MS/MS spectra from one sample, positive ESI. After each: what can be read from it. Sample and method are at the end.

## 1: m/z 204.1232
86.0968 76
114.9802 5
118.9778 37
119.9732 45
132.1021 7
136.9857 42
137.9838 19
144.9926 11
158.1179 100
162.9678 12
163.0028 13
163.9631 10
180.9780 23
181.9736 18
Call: Composition C9H18NO4+; not identified further. Some main peaks are unassigned, so the spectrum may be mixed. Energy setting: 20.

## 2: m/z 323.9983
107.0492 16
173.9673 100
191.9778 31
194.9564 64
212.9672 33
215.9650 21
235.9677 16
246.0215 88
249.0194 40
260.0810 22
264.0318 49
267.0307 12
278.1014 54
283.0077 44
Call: Likely iron adduct ion: FeC12H14NO4S+. Estimated probability 0.57. Energy setting: 20.

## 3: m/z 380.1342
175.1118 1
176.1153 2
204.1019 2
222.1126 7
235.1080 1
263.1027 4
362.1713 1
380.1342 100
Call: Ion C18H22NO8+, likely [M+H-H2O]+ of C18H23NO9; structure open. This scan alone may not settle the call. Estimated probability 0.79. Energy setting: 10.
Ranked candidates for C18H23NO9 [M+H-H2O]+: CCN(CC)C(=O)c1cccc(C(=O)OC2OC(C(=O)O)C(O)C(O)C2O)c1 (in silico): 0.14; other: 0.86
Peak formulas, by exact mass: 380.1342 = precursor; 222.1126 = C12H16NO3+ loss of C6H6O5; 204.1019 = C12H14NO2+ loss of C6H8O6; 175.1118 = C12H15O+

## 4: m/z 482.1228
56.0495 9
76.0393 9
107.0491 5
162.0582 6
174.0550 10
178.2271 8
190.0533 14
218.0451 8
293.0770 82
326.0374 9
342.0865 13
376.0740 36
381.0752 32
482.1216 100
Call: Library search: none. No formula scored well. Low-mass fragments fit 107.0491 C7H7O+, 76.0393 C2H6NO2+, 56.0495 C3H6N+. Energy setting: 20.

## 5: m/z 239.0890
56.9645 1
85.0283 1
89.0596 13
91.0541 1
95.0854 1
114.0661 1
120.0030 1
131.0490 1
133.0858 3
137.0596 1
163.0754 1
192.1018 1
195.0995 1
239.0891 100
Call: Best ion formula, uncertain: C10H16NaO5+. This spectrum alone may not be enough to confirm it. Estimated probability 0.60. Energy setting: 25.
Peak formulas, by exact mass: 239.0891 = precursor; 195.0995 = C9H16NaO3+ loss of CO2; 163.0754 = C10H11O2+ loss of H5NaO3; 137.0596 = C8H9O2+ loss of C2H7NaO3; 133.0858 = C6H13O3+ loss of C4H3NaO2; 131.0490 = C9H7O+ loss of CH9NaO4; 95.0854 = C7H11+ loss of C3H5NaO5; 91.0541 = C7H7+ loss of C3H9NaO5; 89.0596 = C4H9O2+ loss of C6H7NaO3; 85.0283 = C4H5O2+ loss of C6H11NaO3

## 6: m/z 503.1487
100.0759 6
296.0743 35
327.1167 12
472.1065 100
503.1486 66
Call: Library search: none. Ranked ion formulas (unconfirmed): C24H27N2O8S+ 0.71. Under C24H27N2O8S+: assigned ions: 472.1065 C23H22NO8S+, 327.1167 C18H19N2O2S+, 296.0743 C17H14NO2S+, 100.0759 C5H10NO+. Neutral losses: CH5N to 472.1065, C6H8O6 to 327.1167. Energy setting: 20.

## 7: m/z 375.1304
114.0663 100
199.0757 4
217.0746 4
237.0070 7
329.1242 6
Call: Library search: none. Ranked ion formulas (unconfirmed): C17H19N4O6+ 0.76. Top candidate: [M+H]+ of C17H18N4O6. Under C17H19N4O6+: fragments: 329.1242 C16H17N4O4+, 199.0757 C13H11O2+, 114.0663 C4H8N3O+. Energy setting: 30.

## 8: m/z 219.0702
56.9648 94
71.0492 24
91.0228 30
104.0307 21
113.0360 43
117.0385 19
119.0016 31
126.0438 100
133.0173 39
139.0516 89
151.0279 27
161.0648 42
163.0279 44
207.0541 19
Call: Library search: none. No formula scored well. Low-mass fragments fit 71.0492 C4H7O+. Energy setting: 50.

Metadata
Organism listed for the study: Homo sapiens
Data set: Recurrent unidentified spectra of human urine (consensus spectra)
